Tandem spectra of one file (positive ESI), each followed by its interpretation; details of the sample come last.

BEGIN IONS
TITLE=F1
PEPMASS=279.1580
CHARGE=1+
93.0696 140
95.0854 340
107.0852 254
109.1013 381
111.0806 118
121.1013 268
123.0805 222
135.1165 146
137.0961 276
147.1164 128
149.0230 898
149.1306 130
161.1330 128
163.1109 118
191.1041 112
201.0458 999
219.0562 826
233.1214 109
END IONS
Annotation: Precursor loses C5H8O4 to 147.1164. Composition C16H23O4+; not identified further. Class: Benzene and substituted derivatives. Eluted at 79.9 min.

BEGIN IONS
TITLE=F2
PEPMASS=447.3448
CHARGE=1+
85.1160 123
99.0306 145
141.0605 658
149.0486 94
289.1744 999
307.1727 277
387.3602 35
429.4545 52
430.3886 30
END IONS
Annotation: Best ion formula, uncertain: C28H47O4+. A better scan would help confirm this. Much of the strong signal is not assigned to this ion. Eluted at 79.9 min.

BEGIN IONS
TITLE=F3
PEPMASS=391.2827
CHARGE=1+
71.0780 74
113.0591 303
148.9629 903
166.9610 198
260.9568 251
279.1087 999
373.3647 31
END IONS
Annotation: Best ion formula, uncertain: C24H39O4+. Much of the strong signal is not assigned to this ion. Eluted at 79.7 min.

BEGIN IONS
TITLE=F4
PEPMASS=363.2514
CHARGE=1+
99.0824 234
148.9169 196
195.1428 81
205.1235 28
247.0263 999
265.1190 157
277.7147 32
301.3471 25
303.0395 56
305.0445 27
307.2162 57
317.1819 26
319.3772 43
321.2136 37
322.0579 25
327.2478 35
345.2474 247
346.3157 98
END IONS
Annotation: Best ion formula, uncertain: C22H35O4+. Much of the strong signal is not assigned to this ion. Eluted at 79.4 min.

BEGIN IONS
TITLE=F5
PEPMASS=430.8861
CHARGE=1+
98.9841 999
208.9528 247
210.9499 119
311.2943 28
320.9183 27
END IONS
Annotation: Reads as inorganic or metal-containing ion. Eluted at 80.0 min.

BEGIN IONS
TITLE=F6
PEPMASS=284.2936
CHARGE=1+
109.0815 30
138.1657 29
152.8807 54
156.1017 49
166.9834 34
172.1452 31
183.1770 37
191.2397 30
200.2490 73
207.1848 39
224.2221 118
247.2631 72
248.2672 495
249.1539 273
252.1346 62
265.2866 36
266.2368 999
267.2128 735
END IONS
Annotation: Best ion formula, uncertain: C18H38NO+. Eluted at 79.5 min.

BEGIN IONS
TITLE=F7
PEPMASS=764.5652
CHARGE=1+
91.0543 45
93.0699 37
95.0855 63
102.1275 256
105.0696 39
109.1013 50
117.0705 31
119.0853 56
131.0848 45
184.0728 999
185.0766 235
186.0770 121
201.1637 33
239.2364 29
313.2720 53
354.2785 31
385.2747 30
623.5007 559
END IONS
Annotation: Small ions: 119.0853 C9H11+, 102.1275 C6H16N+, 95.0855 C7H11+. Eluted at 79.4 min.

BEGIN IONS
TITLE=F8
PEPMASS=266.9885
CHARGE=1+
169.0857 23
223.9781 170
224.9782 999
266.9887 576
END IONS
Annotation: Reads as inorganic or metal-containing ion. Eluted at 80.1 min.

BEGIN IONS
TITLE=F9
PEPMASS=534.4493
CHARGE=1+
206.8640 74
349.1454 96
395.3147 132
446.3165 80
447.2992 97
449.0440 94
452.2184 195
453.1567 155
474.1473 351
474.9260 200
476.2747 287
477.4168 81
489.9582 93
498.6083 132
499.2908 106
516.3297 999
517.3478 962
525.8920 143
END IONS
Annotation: Best ion formula, uncertain: C33H60NO4+. A better scan would help confirm this. Much of the strong signal is not assigned to this ion. Eluted at 80.0 min.

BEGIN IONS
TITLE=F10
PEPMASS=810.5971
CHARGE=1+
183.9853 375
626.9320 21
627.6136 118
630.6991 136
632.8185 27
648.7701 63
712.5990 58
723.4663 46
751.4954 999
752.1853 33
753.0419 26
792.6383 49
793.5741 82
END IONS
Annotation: Best ion formula, uncertain: C46H85NO8P+. Much of the strong signal is not assigned to this ion. Eluted at 79.9 min.

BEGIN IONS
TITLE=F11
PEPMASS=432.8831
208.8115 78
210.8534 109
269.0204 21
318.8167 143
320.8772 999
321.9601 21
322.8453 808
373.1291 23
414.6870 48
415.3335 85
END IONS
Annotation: Reads as inorganic or metal-containing ion. Eluted at 79.6 min.

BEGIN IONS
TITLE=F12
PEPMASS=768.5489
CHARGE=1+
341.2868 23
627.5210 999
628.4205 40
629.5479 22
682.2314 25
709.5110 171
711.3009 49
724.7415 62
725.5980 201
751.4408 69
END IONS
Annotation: Best ion formula, uncertain: C43H79NO8P+. A better scan would help confirm this. Eluted at 80.0 min.

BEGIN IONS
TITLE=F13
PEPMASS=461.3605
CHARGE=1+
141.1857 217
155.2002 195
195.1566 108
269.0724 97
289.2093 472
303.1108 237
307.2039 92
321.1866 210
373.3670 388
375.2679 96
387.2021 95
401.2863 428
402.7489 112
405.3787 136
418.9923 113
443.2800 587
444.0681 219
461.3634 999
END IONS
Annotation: Best ion formula, uncertain: C29H49O4+. A better scan would help confirm this. Much of the strong signal is not assigned to this ion. Eluted at 79.8 min.

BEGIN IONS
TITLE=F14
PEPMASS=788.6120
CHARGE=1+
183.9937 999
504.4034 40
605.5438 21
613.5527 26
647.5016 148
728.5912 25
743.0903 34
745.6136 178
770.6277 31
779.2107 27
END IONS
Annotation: Best ion formula, uncertain: C44H87NO8P+. A better scan would help confirm this. Eluted at 79.8 min.

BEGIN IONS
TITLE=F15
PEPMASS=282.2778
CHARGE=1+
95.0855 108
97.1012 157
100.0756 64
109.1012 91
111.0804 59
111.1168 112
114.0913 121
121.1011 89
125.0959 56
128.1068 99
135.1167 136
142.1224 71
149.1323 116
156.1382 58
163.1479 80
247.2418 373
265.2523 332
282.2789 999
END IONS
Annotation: Precursor loses NH3 to 265.2523, H2O + NH3 to 247.2418. Fragments: 265.2523 C18H33O+, 247.2418 C18H31+, 149.1323 C11H17+, 135.1167 C10H15+, 114.0913 C6H12NO+, 97.1012 C7H13+. A weak lead: FA 18:1 amide, C18H35NO, [M+H]+. Eluted at 79.9 min.

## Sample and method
Organism: Mus musculus
MS platform: LTQ Orbitrap Velos
Method: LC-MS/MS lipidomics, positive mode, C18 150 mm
Time: 1 days
Extract: MPLEx chloroform/methanol, lipid phase
Material: brain cortex
Strain: C57BL/6J
Treatment: mock (PBS)
Dataset: Mouse cortex lipidome response to West Nile Virus
Repository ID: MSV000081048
